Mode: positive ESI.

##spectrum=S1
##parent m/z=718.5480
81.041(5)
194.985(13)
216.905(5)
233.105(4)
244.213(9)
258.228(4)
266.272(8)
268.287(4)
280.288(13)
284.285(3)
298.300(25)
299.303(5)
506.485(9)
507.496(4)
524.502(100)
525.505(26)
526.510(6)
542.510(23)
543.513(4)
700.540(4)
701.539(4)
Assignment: Tentative composition C39H76NO10+. It comes off at 6.8 min.

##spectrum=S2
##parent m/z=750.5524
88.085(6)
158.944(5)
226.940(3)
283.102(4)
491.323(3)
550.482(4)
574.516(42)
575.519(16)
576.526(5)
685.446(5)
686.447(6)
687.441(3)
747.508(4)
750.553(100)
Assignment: Tentative formulas, best first: C43H76NO9+ (score 0.50, explains 55%). Top candidate: [M+H]+ of C43H75NO9. If C43H76NO9+: main product ions: 550.482 C34H64NO4+, 491.323 C25H47O9+, 283.102 C10H19O9+. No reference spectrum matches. It comes off at 7.3 min.

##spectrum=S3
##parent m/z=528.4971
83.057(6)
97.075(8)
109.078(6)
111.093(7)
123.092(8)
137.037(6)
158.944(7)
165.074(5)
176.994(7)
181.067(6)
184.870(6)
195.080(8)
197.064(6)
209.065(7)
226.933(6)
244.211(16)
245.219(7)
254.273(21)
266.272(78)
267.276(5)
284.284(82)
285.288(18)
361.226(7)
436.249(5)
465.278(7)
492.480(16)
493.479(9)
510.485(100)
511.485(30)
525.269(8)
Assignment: Neutral losses: H2O to 510.485. Small ions: 123.092 C7H11N2+. No formula scored well. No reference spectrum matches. It comes off at 7.3 min.

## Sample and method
Study organism: Skin microbe isolates
Acquired on: impact HD
Medium: TSB
Material: culture extract of skin isolate
Setting: human skin isolate
Extract: SPE HLB, 100% MeOH elution
Study: Human Skin Microbiome Isolates
Repository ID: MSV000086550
